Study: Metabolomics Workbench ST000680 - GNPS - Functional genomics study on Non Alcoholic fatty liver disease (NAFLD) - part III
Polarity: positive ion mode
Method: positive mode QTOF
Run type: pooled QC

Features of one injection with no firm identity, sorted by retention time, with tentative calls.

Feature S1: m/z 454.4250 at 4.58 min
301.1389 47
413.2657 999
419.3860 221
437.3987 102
Likely formula C28H52O3 ([M+NH4]+, ion C28H56NO3+). Much of the strong signal is not assigned to this ion.

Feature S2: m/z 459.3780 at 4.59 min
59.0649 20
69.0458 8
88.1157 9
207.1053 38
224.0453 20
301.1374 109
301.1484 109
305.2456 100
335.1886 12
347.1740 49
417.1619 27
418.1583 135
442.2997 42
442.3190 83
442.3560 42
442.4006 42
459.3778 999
Best ion formula, uncertain: C28H52NaO3+. This ion alone may not settle the call.

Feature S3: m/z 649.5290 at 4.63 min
184.0728 278 C5H15NO4P+
545.4420 17 C30H62N2O4P+ loss of C5H12O2
649.5256 999 C35H74N2O6P+ (precursor)
Likely formula C35H73N2O6P ([M+H]+, ion C35H74N2O6P+). Likely class: Sphingolipids.

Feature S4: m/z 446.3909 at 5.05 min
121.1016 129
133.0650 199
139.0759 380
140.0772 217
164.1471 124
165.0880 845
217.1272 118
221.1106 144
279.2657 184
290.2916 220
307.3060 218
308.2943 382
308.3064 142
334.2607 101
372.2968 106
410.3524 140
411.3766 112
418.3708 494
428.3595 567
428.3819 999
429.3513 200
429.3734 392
Mass differences fit H2O to 428.3819. Small ions: 139.0759 C8H11O2+, 121.1016 C9H13+. No formula scored well. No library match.

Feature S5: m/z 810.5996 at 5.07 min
184.0717 263
669.5386 57 C43H74O3P+ loss of C3H11NO5
750.4666 94
750.4975 65
752.5214 999 C42H75NO8P+ loss of C4H10
792.5887 560 C46H83NO7P+ loss of H2O
Likely formula C46H84NO8P ([M+H]+, ion C46H85NO8P+). Likely class: Glycerophospholipids. A better scan would help confirm this.

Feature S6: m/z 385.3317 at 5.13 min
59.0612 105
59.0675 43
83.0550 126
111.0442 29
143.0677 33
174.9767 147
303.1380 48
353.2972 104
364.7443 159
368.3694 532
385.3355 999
Small ions: 111.0442 C6H7O2+, 59.0612 C2H7N2+. No formula scored well. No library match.

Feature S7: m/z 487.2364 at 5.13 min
147.0195 61 C5H8O3P+
229.0026 91 C5H11O6P2+
361.0956 73 C15H23O6P2+ loss of C9H18
417.1584 999 C19H31O6P2+ loss of C5H10
487.2346 590 C24H41O6P2+ (precursor)
Likely formula C24H40O6P2 ([M+H]+, ion C24H41O6P2+).
Possible structures for C24H40O6P2 [M+H]+ (probability): 0.20 CC(C)(C)COP1OCC2(CO1)COP(Oc1ccc(C(C)(C)C)cc1C(C)(C)C)OC2 (in silico); 0.80 something else

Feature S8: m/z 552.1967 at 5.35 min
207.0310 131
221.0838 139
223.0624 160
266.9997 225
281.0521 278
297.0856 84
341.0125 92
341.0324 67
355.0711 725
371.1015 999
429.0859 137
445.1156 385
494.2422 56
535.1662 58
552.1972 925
No formula scored well. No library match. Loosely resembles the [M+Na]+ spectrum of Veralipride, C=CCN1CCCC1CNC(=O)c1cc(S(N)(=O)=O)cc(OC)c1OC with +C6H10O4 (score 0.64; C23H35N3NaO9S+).

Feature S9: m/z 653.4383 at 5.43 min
59.0651 19
119.0853 188 C9H11+
533.3525 45
595.4912 20
636.3520 21
653.4420 999 C40H61O7+ (precursor)
Best ion formula, uncertain: C40H61O7+. This ion alone may not settle the call.

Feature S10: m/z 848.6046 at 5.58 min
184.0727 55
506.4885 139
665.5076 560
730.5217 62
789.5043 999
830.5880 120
Best ion formula, uncertain: C45H86NO13+.

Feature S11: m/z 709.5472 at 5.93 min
88.1120 12 C5H14N+
184.0735 143 C5H15NO4P+
185.0759 41
186.0770 43
187.0834 10 C4H16N2O4P+
463.9897 19
526.5083 30
650.5011 18
650.5229 7
709.5474 999 C37H78N2O8P+ (precursor)
A weak lead: PC 29:0, C37H74NO8P, [M+NH4]+.

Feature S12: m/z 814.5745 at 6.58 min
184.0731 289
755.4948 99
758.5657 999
Best ion formula, uncertain: C46H82NNaO7P+. This ion alone may not settle the call.

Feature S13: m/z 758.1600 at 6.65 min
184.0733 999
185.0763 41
No formula scored well. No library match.

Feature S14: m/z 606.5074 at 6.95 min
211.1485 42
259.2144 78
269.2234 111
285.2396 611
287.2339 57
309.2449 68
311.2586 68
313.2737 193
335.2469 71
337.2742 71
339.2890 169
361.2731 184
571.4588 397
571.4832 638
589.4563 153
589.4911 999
Composition C37H68NO5+; not identified further.

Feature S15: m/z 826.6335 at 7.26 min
184.0734 114 C5H15NO4P+
664.5974 10
664.6291 23
766.4852 6
766.5197 8
767.4559 6
767.5060 32
770.5947 8
790.5988 5
790.6431 6
826.6307 999 C47H89NO8P+ (precursor)
Best ion formula, uncertain: C47H89NO8P+. Likely class: Glycerophospholipids.
